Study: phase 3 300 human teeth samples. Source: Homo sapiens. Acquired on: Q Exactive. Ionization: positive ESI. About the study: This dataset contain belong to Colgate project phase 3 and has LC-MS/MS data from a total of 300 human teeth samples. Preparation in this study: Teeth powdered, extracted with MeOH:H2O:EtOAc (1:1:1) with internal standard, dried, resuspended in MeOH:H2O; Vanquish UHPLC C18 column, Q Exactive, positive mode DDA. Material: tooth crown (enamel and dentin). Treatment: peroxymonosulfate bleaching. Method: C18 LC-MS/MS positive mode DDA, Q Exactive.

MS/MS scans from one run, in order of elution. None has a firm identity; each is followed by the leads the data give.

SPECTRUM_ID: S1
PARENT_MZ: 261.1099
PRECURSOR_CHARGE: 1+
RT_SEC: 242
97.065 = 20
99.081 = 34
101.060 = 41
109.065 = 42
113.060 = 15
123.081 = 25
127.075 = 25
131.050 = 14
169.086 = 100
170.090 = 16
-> Ion C13H18NaO4+, likely [M+Na]+ of C13H18O4; structure open. This scan alone may not settle the call.
Annotated peaks: m/z 169.086 C9H13O3+ (C4H5NaO lost); m/z 131.050 C9H7O+ (C4H11NaO3 lost); m/z 127.075 C7H11O2+ (C6H7NaO2 lost); m/z 113.060 C6H9O2+ (C7H9NaO2 lost); m/z 109.065 C7H9O+ (C6H9NaO3 lost); m/z 101.060 C5H9O2+ (C8H9NaO2 lost); m/z 99.081 C6H11O+ (C7H7NaO3 lost); m/z 97.065 C6H9O+ (C7H9NaO3 lost)

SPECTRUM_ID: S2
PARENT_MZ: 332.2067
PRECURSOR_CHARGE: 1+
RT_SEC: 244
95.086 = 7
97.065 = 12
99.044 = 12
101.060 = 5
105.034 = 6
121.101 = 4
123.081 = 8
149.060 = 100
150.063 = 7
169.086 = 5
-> Ion C16H30NO6+, likely [M+NH4]+ of C16H26O6; structure open. This scan alone may not settle the call.
Annotated peaks: m/z 169.086 C9H13O3+ (C7H17NO3 lost); m/z 149.060 C9H9O2+ (C7H21NO4 lost); m/z 121.101 C9H13+; m/z 105.034 C7H5O+; m/z 101.060 C5H9O2+; m/z 99.044 C5H7O2+; m/z 97.065 C6H9O+; m/z 95.086 C7H11+

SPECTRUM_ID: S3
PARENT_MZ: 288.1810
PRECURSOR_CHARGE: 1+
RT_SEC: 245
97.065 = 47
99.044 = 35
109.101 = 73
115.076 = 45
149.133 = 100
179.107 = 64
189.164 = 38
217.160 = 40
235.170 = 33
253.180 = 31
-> Ion formula probably C14H26NO5+.
Annotated peaks: m/z 179.107 C11H15O2+ (C3H11NO3 lost); m/z 149.133 C11H17+ (C3H9NO5 lost); m/z 115.076 C6H11O2+ (C8H15NO3 lost); m/z 109.101 C8H13+ (C6H13NO5 lost); m/z 99.044 C5H7O2+ (C9H19NO3 lost); m/z 97.065 C6H9O+ (C8H17NO4 lost)

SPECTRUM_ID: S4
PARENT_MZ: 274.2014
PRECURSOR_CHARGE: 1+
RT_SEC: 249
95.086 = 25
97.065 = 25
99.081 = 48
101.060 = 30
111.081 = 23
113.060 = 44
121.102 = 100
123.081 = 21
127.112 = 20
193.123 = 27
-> Ion C14H28NO4+, likely [M+NH4]+ of C14H24O4; structure open.
Annotated peaks: m/z 193.123 C12H17O2+ (C2H11NO2 lost); m/z 127.112 C8H15O+ (C6H13NO3 lost); m/z 121.102 C9H13+ (C5H15NO4 lost); m/z 113.060 C6H9O2+ (C8H19NO2 lost); m/z 111.081 C7H11O+ (C7H17NO3 lost); m/z 101.060 C5H9O2+ (C9H19NO2 lost); m/z 99.081 C6H11O+ (C8H17NO3 lost); m/z 97.065 C6H9O+ (C8H19NO3 lost); m/z 95.086 C7H11+ (C7H17NO4 lost)

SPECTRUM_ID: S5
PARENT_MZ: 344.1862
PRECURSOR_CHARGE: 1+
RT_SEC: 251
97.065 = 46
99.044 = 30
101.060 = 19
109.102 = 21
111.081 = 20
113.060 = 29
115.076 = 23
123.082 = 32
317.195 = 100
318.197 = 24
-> Ion formula probably C20H26NO4+.
Annotated peaks: m/z 115.076 C6H11O2+; m/z 113.060 C6H9O2+; m/z 111.081 C7H11O+; m/z 109.102 C8H13+; m/z 101.060 C5H9O2+; m/z 99.044 C5H7O2+; m/z 97.065 C6H9O+

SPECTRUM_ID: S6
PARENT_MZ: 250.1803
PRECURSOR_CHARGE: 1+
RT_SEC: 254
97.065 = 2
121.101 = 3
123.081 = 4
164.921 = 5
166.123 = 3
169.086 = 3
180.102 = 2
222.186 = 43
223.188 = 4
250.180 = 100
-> Ion formula probably C15H24NO2+.
Chance of each structure for C15H23NO2 [M+H]+: 3-ethyl-1-methyl-3-(3-oxocyclohexen-1-yl)azepan-2-one, CCC1(C2=CC(=O)CCC2)CCCCN(C)C1=O, p=17%; CC(C)(C)C1=CC(=NO)C=C(C(C)(C)C)C1C=O, p=13%; CCCC1N=C2C3CCC(C)(C2OC1=O)C3(C)C, p=11%; 4-(dibutylamino)-2-hydroxybenzaldehyde, CCCCN(CCCC)c1ccc(C=O)c(O)c1, p=5%; something else, p=54%
Annotated peaks: m/z 250.180 precursor; m/z 222.186 C14H24NO+ (CO lost); m/z 180.102 C10H14NO2+ (C5H10 lost); m/z 166.123 C10H16NO+ (C5H8O lost); m/z 121.101 C9H13+ (C6H11NO2 lost); m/z 97.065 C6H9O+ (C9H15NO lost)

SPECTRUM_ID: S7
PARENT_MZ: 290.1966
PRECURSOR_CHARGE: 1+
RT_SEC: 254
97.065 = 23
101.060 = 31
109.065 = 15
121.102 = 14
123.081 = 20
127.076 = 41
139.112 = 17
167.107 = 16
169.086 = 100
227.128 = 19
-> Ion C14H28NO5+, likely [M+NH4]+ of C14H24O5; structure open.
Annotated peaks: m/z 227.128 C12H19O4+ (C2H9NO lost); m/z 139.112 C9H15O+ (C5H13NO4 lost); m/z 127.076 C7H11O2+ (C7H17NO3 lost); m/z 121.102 C9H13+ (C5H15NO5 lost); m/z 109.065 C7H9O+ (C7H19NO4 lost); m/z 101.060 C5H9O2+ (C9H19NO3 lost); m/z 97.065 C6H9O+ (C8H19NO4 lost)

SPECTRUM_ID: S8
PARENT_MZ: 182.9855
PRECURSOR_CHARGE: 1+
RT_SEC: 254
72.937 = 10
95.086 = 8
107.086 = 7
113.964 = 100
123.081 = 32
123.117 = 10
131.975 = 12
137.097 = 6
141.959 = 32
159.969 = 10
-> Likely iron adduct ion: FeC5H7N2O2+.

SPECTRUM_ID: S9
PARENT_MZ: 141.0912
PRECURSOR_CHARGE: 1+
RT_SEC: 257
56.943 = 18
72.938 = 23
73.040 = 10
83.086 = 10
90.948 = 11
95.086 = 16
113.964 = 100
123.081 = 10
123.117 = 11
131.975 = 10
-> Ion C8H13O2+, likely [M+H]+ of C8H12O2; structure open. Some main peaks are unassigned, so the spectrum may be mixed.

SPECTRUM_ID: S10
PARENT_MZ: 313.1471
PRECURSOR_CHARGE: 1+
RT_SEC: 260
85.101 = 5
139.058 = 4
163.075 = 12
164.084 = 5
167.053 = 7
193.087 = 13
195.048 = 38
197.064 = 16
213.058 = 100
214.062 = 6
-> Formula candidates: C16H25O4S+ 0.70. Top candidate: [M+H]+ of C16H24O4S. If C16H25O4S+: fragment formulas: 213.058 C10H13O3S+, 197.064 C10H13O2S+, 195.048 C10H11O2S+, 193.087 C11H13O3+, 167.053 C9H11OS+, 163.075 C10H11O2+, 139.058 C8H11S+, 85.101 C6H13+.

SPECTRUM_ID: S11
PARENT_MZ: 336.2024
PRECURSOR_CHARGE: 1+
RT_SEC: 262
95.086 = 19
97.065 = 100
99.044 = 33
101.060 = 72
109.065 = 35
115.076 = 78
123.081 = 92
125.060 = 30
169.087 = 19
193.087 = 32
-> Ion C15H30NO7+, likely [M+NH4]+ of C15H26O7; structure open.
Annotated peaks: m/z 169.087 C9H13O3+ (C6H17NO4 lost); m/z 125.060 C7H9O2+; m/z 115.076 C6H11O2+; m/z 109.065 C7H9O+; m/z 101.060 C5H9O2+; m/z 99.044 C5H7O2+; m/z 97.065 C6H9O+; m/z 95.086 C7H11+

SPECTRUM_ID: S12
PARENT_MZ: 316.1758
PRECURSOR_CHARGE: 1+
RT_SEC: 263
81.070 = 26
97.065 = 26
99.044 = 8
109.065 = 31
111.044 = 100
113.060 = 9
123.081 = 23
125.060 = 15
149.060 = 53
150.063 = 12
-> Ion C15H26NO6+, likely [M+NH4]+ of C15H22O6; structure open.
Annotated peaks: m/z 149.060 C9H9O2+ (C6H17NO4 lost); m/z 125.060 C7H9O2+ (C8H17NO4 lost); m/z 113.060 C6H9O2+; m/z 111.044 C6H7O2+; m/z 109.065 C7H9O+; m/z 99.044 C5H7O2+; m/z 97.065 C6H9O+; m/z 81.070 C6H9+

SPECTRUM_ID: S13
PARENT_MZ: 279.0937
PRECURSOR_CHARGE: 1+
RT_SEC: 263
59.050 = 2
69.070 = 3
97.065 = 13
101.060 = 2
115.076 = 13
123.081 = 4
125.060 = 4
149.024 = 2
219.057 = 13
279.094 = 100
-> Composition C18H16OP+; not identified further.

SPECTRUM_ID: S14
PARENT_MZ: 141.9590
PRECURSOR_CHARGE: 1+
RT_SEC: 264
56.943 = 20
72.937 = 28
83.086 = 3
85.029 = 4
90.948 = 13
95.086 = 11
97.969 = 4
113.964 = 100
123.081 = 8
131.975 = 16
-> Likely iron adduct ion: FeC3H4NO2+.

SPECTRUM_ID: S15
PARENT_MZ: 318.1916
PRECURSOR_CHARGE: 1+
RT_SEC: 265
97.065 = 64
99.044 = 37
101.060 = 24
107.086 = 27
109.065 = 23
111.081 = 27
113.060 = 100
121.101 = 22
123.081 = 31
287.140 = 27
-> Ion C15H28NO6+, likely [M+NH4]+ of C15H24O6; structure open.
Annotated peaks: m/z 121.101 C9H13+ (C6H15NO6 lost); m/z 113.060 C6H9O2+; m/z 111.081 C7H11O+; m/z 109.065 C7H9O+; m/z 107.086 C8H11+; m/z 101.060 C5H9O2+; m/z 99.044 C5H7O2+; m/z 97.065 C6H9O+
